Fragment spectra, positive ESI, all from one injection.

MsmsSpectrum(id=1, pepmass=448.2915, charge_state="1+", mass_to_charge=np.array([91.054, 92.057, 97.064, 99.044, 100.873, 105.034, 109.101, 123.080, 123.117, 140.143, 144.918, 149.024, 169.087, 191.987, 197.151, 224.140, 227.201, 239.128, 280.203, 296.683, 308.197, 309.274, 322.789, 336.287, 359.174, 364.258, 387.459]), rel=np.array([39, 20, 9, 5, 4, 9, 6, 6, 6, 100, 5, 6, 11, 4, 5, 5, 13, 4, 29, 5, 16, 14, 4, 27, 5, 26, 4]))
By mass alone: 169.087 C9H13O3+, 140.143 C9H18N+, 123.117 C9H15+, 109.101 C8H13+, 91.054 C7H7+. Often a marker: 91.054 (benzyl or tropylium); isomers are possible. Retention 12.1 min.

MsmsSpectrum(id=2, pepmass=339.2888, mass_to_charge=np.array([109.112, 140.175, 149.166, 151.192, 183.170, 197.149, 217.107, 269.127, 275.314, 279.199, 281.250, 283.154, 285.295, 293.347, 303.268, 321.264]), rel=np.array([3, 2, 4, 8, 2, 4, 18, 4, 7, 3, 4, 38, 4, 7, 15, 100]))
The ion is C21H39O3+. This scan alone may not settle the call. Much of the strong signal is not assigned to this ion. Retention 12.1 min.

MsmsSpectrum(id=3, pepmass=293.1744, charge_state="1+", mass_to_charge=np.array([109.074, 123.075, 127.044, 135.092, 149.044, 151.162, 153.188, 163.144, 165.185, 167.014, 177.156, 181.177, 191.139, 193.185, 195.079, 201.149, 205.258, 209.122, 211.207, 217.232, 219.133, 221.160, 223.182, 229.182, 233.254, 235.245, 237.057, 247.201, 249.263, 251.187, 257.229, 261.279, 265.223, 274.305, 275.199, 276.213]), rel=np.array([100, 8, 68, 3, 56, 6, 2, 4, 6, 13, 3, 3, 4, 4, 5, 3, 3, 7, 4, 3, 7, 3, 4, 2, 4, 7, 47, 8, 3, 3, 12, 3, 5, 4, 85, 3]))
The ion is C17H25O4+. This scan alone may not settle the call. Much of the strong signal is not assigned to this ion. Retention 12.1 min.

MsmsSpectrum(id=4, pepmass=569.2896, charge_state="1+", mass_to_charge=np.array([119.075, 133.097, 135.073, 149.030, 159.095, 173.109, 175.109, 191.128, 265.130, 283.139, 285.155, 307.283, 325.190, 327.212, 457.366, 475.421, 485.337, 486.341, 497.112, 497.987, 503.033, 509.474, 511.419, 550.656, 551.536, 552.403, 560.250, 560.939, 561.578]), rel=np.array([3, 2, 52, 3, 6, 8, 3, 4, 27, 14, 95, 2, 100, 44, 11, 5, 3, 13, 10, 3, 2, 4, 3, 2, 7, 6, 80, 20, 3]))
Best ion formula, uncertain: C36H41O6+. This scan alone may not settle the call. Much of the strong signal is not assigned to this ion. Retention 12.2 min.

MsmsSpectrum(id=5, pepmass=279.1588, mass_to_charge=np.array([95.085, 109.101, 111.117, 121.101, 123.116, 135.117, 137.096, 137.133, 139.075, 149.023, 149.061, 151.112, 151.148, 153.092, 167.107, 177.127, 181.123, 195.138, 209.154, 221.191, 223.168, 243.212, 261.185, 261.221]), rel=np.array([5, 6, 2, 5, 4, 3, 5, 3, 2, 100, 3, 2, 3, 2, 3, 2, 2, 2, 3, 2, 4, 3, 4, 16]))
Ion C16H23O4+, likely [M+H]+ of C16H22O4; structure open. Class: Benzene and substituted derivatives. Confidence 1.00. Retention 12.4 min.
Peak assignments: 95.085: C7H11+; 109.101: C8H13+; 121.101: C9H13+; 123.116: C9H15+; 137.096: C9H13O+; 149.023: C8H5O3+; 223.168: C14H23O2+ loss of C2O2
Structure candidates for C16H22O4 [M+H]+, most likely first: Dibutyl phthalate, CCCCOC(=O)c1ccccc1C(=O)OCCCC, p=0.17; Diisobutyl phthalate, CC(C)COC(=O)c1ccccc1C(=O)OCC(C)C, p=0.10; MEHP, CCCCC(CC)COC(=O)c1ccccc1C(=O)O, p=0.09; Octyl hydrogen phthalate, CCCCCCCCOC(=O)c1ccccc1C(=O)O, p=0.06; not listed, p=0.58

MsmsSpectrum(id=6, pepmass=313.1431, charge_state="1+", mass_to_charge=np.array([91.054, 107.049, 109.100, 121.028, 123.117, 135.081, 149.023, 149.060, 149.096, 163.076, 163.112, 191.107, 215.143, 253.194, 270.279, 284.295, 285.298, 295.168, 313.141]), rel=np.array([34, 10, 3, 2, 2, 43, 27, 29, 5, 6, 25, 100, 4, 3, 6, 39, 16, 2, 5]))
Ion C19H21O4+, likely [M+H]+ of C19H20O4; structure open. Confidence 0.86. Retention 12.6 min.
Peak assignments: 91.054: C7H7+; 107.049: C7H7O+; 135.081: C9H11O+; 149.023: C8H5O3+; 149.060: C9H9O2+; 149.096: C10H13O+; 163.076: C10H11O2+; 163.112: C11H15O+; 191.107: C12H15O2+; 215.143: C15H19O+ loss of C4H2O3; 313.141: C19H21O4+ precursor

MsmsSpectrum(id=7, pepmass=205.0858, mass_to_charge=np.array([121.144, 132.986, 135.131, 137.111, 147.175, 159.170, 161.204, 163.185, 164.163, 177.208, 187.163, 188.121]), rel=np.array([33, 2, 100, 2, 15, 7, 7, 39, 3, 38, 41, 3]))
Best ion formula, uncertain: C12H13O3+. This scan alone may not settle the call. Much of the strong signal is not assigned to this ion. Retention 12.8 min.

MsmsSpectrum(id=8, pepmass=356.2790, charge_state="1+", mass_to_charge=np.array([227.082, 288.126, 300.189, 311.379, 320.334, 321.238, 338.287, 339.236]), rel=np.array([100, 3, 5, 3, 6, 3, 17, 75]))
The ion is C20H38NO4+. This scan alone may not settle the call. Much of the strong signal is not assigned to this ion. Retention 12.8 min.

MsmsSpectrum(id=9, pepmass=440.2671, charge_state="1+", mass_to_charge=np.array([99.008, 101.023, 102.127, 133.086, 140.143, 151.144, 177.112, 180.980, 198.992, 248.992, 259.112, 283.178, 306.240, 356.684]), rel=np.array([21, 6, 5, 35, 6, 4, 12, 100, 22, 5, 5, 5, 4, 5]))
[M+NH4]+ of C20H38O7S; best candidate, uncertain: Docusate, CCCCC(CC)COC(=O)CC(C(=O)OCC(CC)CCCC)S(=O)(=O)O. Class: Fatty Acyls. Confidence 0.64. Retention 13.0 min.
Peak assignments: 99.008: C4H3O3+; 101.023: C4H5O3+; 133.086: C6H13O3+; 177.112: C8H17O4+; 180.980: C4H5O6S+; 198.992: C4H7O7S+
Structure candidates for C20H38O7S [M+NH4]+, most likely first: Docusate, CCCCC(CC)COC(=O)CC(C(=O)OCC(CC)CCCC)S(=O)(=O)O, p=0.64; 1,4-dioctoxy-1,4-dioxobutane-2-sulfonic acid, CCCCCCCCOC(=O)CC(C(=O)OCCCCCCCC)S(=O)(=O)O, p=0.07; 1,4-di(octan-3-yloxy)-1,4-dioxobutane-2-sulfonic acid, CCCCCC(CC)OC(=O)CC(C(=O)OC(CC)CCCCC)S(=O)(=O)O, p=0.04; 4-hexadecoxy-4-oxo-3-sulfobutanoic acid, CCCCCCCCCCCCCCCCOC(=O)C(CC(=O)O)S(=O)(=O)O, p=0.04; 1,4-di(octan-4-yloxy)-1,4-dioxobutane-2-sulfonic acid, CCCCC(CCC)OC(=O)CC(C(=O)OC(CCC)CCCC)S(=O)(=O)O, p=0.03; not listed, p=0.18

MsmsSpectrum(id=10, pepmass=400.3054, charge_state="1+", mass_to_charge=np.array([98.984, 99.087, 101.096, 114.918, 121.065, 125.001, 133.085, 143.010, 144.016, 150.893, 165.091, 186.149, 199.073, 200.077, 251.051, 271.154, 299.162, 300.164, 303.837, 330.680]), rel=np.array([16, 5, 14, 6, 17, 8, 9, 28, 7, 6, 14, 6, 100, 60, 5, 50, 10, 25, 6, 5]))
Best ion formula, uncertain: C22H42NO5+. This scan alone may not settle the call. Much of the strong signal is not assigned to this ion. Retention 13.0 min.

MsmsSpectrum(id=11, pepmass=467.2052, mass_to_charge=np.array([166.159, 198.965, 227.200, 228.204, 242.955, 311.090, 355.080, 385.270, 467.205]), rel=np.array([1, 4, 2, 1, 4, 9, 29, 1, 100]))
Candidate ion formulas, none certain: C19H35N2O9S+ 0.36. Retention 13.0 min.

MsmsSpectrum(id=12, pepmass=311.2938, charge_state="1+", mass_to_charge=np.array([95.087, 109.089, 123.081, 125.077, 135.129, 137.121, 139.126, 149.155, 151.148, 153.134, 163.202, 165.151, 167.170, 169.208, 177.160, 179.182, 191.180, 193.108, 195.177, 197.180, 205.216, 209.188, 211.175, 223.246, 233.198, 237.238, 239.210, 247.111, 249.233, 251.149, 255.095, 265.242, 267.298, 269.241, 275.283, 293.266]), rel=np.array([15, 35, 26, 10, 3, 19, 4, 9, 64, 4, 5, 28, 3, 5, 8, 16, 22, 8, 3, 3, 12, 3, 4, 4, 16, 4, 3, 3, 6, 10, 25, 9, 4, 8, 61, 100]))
Best ion formula, uncertain: C20H39O2+. Much of the strong signal is not assigned to this ion. Retention 13.3 min.

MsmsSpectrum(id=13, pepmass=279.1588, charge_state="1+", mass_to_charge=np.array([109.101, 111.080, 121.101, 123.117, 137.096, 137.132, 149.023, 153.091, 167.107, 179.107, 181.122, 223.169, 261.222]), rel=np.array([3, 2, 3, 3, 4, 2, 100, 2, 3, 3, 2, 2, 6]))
Ion C16H23O4+, likely [M+H]+ of C16H22O4; structure open. Class: Benzene and substituted derivatives. Confidence 0.95. Retention 13.4 min.
Peak assignments: 149.023: C8H5O3+
Structure candidates for C16H22O4 [M+H]+, most likely first: Dibutyl phthalate, CCCCOC(=O)c1ccccc1C(=O)OCCCC, p=0.30; Diisobutyl phthalate, CC(C)COC(=O)c1ccccc1C(=O)OCC(C)C, p=0.07; MEHP, CCCCC(CC)COC(=O)c1ccccc1C(=O)O, p=0.05; not listed, p=0.58

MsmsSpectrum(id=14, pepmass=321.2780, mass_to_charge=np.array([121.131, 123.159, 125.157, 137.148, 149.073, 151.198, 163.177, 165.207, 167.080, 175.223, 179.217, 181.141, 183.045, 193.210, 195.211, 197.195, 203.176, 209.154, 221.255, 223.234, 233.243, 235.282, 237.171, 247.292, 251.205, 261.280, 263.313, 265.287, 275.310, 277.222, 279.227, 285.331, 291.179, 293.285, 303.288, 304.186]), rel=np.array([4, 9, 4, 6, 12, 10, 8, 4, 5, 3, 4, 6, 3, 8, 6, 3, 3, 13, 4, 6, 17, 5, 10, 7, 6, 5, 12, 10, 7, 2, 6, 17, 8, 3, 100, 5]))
The ion is C21H37O2+. This scan alone may not settle the call. Much of the strong signal is not assigned to this ion. Retention 13.6 min.

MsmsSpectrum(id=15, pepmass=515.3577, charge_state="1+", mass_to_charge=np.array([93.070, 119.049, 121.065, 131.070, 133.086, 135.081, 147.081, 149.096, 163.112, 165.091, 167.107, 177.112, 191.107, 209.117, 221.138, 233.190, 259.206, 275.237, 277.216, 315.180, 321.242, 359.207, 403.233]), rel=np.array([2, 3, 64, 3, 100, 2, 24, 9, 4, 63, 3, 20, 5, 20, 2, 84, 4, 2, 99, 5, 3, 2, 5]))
[M+H]+ of C28H50O8; best candidate, uncertain: CC(C)(C)CC(C)(C)c1ccc(OCCOCCOCCOCCOCCOCCOCCO)cc1. Class: Benzene and substituted derivatives. Confidence 0.67. Retention 13.6 min.
Peak assignments: 121.065: C8H9O+; 147.081: C10H11O+; 149.096: C10H13O+; 163.112: C11H15O+; 165.091: C10H13O2+; 191.107: C12H15O2+; 209.117: C12H17O3+; 233.190: C16H25O+; 259.206: C18H27O+; 277.216: C18H29O2+; 315.180: C16H27O6+; 403.233: C20H35O8+
Structure candidates for C28H50O8 [M+H]+, most likely first: CC(C)(C)CC(C)(C)c1ccc(OCCOCCOCCOCCOCCOCCOCCO)cc1, p=0.67; CCCCCCCCc1ccc(OCCOCCOCCOCCOCCOCCOCCO)cc1, p=0.03; not listed, p=0.30

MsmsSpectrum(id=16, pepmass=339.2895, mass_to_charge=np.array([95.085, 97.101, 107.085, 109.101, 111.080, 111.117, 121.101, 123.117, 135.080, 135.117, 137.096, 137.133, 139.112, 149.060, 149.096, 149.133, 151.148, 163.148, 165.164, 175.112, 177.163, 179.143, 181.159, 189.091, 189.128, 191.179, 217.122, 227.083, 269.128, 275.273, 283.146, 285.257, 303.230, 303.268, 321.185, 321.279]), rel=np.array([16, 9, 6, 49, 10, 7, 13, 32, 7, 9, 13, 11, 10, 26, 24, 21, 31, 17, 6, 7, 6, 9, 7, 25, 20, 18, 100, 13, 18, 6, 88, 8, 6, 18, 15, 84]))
The ion is C21H39O3+. Confidence 0.99. Retention 13.7 min.
Peak assignments: 95.085: C7H11+; 97.101: C7H13+; 107.085: C8H11+; 109.101: C8H13+; 111.080: C7H11O+; 111.117: C8H15+; 121.101: C9H13+; 123.117: C9H15+; 135.080: C9H11O+; 135.117: C10H15+; 137.096: C9H13O+; 137.133: C10H17+; 139.112: C9H15O+; 149.096: C10H13O+; 149.133: C11H17+; 151.148: C11H19+; 163.148: C12H19+; 165.164: C12H21+; 175.112: C12H15O+; 177.163: C13H21+; 179.143: C12H19O+; 181.159: C12H21O+; 191.179: C14H23+; 275.273: C20H35+ loss of CH2O2 + H2O; 285.257: C21H33+ loss of 3 H2O; 303.268: C21H35O+ loss of 2 H2O; 321.279: C21H37O2+ loss of H2O

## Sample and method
Sample origin: Homo sapiens
Mass spectrometer: LTQ Orbitrap Velos
Preparation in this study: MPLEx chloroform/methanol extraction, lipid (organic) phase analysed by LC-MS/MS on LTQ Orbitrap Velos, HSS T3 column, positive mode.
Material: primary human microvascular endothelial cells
Method: lipidomics, positive mode, HSS T3 column, LTQ Orbitrap Velos
Extract: MPLEx chloroform phase (lipids)
Treatment: mock infection
Time: 48 h
Dataset: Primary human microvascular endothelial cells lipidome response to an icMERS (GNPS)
Keywords: omics, lipidomics, MERS-CoV
MassIVE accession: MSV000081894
